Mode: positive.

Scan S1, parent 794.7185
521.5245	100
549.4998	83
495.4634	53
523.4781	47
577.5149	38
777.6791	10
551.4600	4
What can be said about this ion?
Tentative composition C49H96NO6+. RT = 1614 s

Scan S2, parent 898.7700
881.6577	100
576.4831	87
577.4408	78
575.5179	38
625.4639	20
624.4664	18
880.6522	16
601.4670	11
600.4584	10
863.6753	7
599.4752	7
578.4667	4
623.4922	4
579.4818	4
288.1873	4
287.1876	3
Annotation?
Tentative composition C57H102NO6+. What was isolated is the M+2 isotope of that ion. RT = 1615 s

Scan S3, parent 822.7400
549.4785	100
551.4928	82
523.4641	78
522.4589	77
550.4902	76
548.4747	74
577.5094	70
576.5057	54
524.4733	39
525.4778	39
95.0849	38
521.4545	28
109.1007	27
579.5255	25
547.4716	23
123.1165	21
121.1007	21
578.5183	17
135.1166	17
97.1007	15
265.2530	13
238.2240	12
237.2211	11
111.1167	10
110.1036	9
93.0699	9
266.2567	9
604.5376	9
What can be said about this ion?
Tentative composition C51H98NO6+. What was isolated is the M+2 isotope of that ion. RT = 1616 s

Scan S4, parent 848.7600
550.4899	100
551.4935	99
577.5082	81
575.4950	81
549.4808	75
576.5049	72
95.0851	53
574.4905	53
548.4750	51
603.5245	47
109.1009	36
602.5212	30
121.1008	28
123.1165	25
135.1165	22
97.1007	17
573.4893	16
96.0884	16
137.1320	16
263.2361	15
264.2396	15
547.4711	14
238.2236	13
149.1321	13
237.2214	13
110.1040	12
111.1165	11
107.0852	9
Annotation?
Tentative composition C53H100NO6+. What was isolated is the M+2 isotope of that ion. RT = 1617 s

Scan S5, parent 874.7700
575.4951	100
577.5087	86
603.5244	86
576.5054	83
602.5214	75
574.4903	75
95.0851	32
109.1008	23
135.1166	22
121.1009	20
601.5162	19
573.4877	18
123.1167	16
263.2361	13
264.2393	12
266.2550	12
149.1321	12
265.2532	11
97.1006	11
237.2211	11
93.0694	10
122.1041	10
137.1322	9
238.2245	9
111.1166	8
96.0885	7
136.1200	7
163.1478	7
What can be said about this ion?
The ion is C55H102NO6+. What was isolated is the M+2 isotope of that ion. RT = 1618 s

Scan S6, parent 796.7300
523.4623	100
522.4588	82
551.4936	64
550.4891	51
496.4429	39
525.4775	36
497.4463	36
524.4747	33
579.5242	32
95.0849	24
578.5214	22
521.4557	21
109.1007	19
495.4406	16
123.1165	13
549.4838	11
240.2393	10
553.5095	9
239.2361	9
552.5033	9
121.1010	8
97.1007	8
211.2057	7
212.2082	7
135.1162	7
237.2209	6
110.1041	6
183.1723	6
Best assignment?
Small ions: 135.1162 C10H15+, 123.1165 C9H15+, 121.1010 C9H13+, 109.1007 C8H13+, 97.1007 C7H13+, 95.0849 C7H11+. RT = 1619 s

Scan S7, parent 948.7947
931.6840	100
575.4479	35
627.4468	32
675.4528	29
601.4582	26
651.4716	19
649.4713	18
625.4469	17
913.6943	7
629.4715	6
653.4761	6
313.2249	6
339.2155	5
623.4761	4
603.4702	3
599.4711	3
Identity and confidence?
Tentative composition C61H106NO6+. Much of the strong signal is not assigned to this ion. RT = 1621 s

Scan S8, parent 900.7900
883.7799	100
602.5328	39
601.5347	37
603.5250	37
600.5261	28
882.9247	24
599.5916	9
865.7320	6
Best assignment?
Tentative composition C57H104NO6+. What was isolated is the M+2 isotope of that ion. RT = 1623 s

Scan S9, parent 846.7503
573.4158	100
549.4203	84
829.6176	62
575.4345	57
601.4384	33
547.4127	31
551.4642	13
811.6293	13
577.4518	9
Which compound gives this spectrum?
The ion is C53H100NO6+. This scan alone may not settle the call. Much of the strong signal is not assigned to this ion. RT = 1625 s

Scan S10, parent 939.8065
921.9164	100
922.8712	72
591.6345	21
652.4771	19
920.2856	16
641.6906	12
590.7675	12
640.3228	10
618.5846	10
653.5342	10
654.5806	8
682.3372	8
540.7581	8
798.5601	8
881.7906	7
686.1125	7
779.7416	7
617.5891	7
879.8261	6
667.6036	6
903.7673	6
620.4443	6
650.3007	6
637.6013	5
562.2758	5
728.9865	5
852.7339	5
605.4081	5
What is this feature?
Tentative composition C59H107N2O6+. This ion alone may not settle the call. RT = 1626 s

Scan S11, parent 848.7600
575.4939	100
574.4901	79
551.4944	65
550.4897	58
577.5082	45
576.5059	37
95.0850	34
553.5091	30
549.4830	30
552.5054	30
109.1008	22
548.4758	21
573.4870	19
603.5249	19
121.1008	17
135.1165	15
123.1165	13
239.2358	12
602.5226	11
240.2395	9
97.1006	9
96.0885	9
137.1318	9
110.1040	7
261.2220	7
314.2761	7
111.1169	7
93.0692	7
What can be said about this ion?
Tentative composition C53H100NO6+. What was isolated is the M+2 isotope of that ion. RT = 1627 s

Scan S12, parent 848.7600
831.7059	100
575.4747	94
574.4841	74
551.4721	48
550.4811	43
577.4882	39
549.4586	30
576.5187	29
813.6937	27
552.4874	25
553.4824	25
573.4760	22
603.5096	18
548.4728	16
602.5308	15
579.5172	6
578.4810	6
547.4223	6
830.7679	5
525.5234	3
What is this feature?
Tentative composition C53H100NO6+. What was isolated is the M+2 isotope of that ion. RT = 1627 s

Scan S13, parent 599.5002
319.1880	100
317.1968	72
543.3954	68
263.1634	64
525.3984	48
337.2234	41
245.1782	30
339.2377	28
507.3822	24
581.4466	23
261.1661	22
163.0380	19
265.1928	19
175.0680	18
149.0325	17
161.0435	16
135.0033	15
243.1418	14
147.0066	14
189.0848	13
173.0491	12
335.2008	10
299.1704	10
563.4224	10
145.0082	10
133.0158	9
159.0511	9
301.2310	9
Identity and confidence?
Tentative composition C39H67O4+. Much of the strong signal is not assigned to this ion. RT = 1628 s

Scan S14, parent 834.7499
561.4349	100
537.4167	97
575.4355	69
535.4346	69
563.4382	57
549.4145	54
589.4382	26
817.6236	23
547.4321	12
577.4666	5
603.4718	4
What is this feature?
Tentative composition C52H100NO6+. Much of the strong signal is not assigned to this ion. RT = 1629 s

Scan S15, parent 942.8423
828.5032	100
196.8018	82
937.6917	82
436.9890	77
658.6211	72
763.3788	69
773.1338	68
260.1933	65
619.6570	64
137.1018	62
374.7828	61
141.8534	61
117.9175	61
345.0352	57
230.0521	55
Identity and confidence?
Tentative composition C60H112NO6+. RT = 1630 s

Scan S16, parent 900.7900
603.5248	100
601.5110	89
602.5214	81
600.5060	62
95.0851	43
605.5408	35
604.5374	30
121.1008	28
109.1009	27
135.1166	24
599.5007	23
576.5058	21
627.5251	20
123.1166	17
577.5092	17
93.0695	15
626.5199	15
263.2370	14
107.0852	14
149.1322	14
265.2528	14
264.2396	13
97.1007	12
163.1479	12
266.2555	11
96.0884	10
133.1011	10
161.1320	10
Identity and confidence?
The ion is C57H104NO6+. What was isolated is the M+2 isotope of that ion. RT = 1631 s

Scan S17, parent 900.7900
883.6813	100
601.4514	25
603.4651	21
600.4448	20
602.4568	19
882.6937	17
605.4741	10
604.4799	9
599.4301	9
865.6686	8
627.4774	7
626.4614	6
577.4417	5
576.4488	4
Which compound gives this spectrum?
Tentative composition C57H104NO6+. What was isolated is the M+2 isotope of that ion. RT = 1631 s

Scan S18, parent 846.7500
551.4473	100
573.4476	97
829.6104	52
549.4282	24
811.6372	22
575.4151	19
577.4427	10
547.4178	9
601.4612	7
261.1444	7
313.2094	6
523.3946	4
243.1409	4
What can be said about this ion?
Tentative composition C53H100NO6+. Much of the strong signal is not assigned to this ion. RT = 1633 s

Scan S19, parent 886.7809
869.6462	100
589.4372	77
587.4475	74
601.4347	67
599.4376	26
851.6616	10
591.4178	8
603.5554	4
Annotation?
Tentative composition C56H104NO6+. This scan alone may not settle the call. Much of the strong signal is not assigned to this ion. RT = 1635 s

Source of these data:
Organism or sample type: Homo sapiens
Acquired on: LTQ Velos ETD
Preparation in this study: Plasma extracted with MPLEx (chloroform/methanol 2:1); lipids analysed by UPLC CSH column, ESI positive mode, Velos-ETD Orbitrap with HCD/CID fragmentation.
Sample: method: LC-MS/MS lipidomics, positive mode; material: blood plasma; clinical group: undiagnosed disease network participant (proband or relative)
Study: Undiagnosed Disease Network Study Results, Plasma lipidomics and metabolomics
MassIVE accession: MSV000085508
